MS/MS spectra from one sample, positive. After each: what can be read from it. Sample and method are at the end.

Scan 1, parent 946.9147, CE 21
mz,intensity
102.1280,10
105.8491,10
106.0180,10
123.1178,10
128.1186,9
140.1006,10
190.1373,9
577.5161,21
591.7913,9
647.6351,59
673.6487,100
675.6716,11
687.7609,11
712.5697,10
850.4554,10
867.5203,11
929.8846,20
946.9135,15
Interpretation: No confident formula. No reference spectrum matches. Elutes at 842 s.

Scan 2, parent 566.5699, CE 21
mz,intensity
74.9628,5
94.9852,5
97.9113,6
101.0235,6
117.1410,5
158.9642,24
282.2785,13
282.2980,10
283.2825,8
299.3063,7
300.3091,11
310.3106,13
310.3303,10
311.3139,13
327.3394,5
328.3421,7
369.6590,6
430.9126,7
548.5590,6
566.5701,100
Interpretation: The ion is C36H73N2O2+. The selected precursor is its M+1 isotope peak. The spectrum may be mixed. Elutes at 843 s.

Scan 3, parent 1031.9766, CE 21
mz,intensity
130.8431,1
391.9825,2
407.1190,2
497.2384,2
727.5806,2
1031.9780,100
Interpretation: Ion formula probably C66H128NO6+. The selected precursor is its M+1 isotope peak. Elutes at 830 s.

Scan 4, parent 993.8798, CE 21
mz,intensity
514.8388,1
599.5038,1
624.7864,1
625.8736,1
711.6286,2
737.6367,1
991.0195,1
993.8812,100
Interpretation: Ion formula probably C63H118NaO6+. Another ion of the same compound would help confirm this. Elutes at 832 s.

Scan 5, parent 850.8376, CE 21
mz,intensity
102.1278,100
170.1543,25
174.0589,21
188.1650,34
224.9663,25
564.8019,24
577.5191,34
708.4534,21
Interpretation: No confident formula. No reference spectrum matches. Elutes at 835 s.

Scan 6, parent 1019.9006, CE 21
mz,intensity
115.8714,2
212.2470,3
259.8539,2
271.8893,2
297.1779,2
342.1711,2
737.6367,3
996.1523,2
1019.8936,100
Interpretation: The ion is C65H120NaO6+. Another ion of the same compound would help confirm this. Elutes at 836 s.

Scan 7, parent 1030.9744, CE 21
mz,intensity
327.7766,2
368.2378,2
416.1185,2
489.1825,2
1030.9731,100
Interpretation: Ion formula probably C66H128NO6+. A better scan would help confirm this. Elutes at 830 s.

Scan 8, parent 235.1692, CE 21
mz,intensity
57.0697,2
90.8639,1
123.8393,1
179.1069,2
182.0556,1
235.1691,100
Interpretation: Tentatively 3,5-Ditert-butyl-4-hydroxybenzaldehyde, CC(C)(C)c1cc(C=O)cc(C(C)(C)C)c1O or a related isomer (C15H22O2, [M+H]+). Elutes at 828 s.

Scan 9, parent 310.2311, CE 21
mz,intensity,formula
104.0529,2,C4H10NS+
125.1072,26,C7H13N2+
207.1856,44,C13H23N2+
310.2310,100,C17H32N3S+ precursor
Interpretation: [M+H]+ of C17H31N3S; best candidate, uncertain: N,N'-dicyclohexylthiomorpholine-4-carboximidamide, C1CCC(N=C(NC2CCCCC2)N2CCSCC2)CC1. Confidence 0.57. Elutes at 835 s.
Possible structures for C17H31N3S [M+H]+ (probability): N,N'-dicyclohexylthiomorpholine-4-carboximidamide, C1CCC(N=C(NC2CCCCC2)N2CCSCC2)CC1 (57%) | none of these (43%)

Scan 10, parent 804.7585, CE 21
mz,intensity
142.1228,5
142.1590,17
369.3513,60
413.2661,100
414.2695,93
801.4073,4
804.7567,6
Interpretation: Ion formula probably C55H98NO2+. Much of the strong signal is not assigned to this ion. The spectrum may be mixed. Elutes at 833 s.

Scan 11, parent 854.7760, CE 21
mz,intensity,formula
161.1326,8,C12H17+
235.1849,7,
239.8508,6,
354.8445,6,
369.3516,100,C27H45+
449.6690,9,
780.2048,7,
854.7764,16,C59H100NO2+ precursor
Interpretation: A weak lead: CE 32:6, C59H96O2, [M+NH4]+. A better scan would help confirm this. Confidence 0.57. Elutes at 830 s.

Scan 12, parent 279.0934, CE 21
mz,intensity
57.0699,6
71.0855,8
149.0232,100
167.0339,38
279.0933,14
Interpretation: No confident formula. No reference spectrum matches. The spectrum may be mixed. Elutes at 837 s.

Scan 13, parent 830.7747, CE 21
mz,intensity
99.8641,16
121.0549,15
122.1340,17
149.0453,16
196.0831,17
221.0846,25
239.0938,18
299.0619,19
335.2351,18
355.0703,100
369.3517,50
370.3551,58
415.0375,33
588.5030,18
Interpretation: Ion formula probably C57H100NO2+. A better scan would help confirm this. Much of the strong signal is not assigned to this ion. Elutes at 841 s.

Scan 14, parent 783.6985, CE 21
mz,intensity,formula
101.1012,1,
102.1280,1,
141.1008,1,
159.9217,1,
203.0356,1,
353.0776,1,
415.3552,9,C26H48NaO2+
416.3113,1,
553.3419,1,
559.5353,1,
783.6987,100,C53H92NaO2+ precursor
Interpretation: A weak lead: CE 26:2, C53H92O2, [M+Na]+. Another ion of the same compound would help confirm this. Confidence 0.85. Elutes at 826 s.

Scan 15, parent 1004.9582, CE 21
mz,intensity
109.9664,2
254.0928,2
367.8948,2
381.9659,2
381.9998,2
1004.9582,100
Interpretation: Ion formula probably C64H126NO6+. A better scan would help confirm this. Elutes at 828 s.

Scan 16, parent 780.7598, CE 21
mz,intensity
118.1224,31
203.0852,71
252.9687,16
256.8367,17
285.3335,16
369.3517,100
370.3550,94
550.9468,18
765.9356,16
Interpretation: Ion formula probably C53H98NO2+. Elutes at 843 s.

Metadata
Organism or sample type: Homo sapiens; human cytomegalovirus
Mass spectrometer: Thermo Orbitrap Exploris 240
Sample metadata: strain: primary human foreskin fibroblasts (HFF); time: 72 hours post infection; dose: 100 ug/mL; treatment: HCMV infection with phosphonoacetic acid; method: positive mode, reversed phase C18; material: cultured primary fibroblast cells
Dataset: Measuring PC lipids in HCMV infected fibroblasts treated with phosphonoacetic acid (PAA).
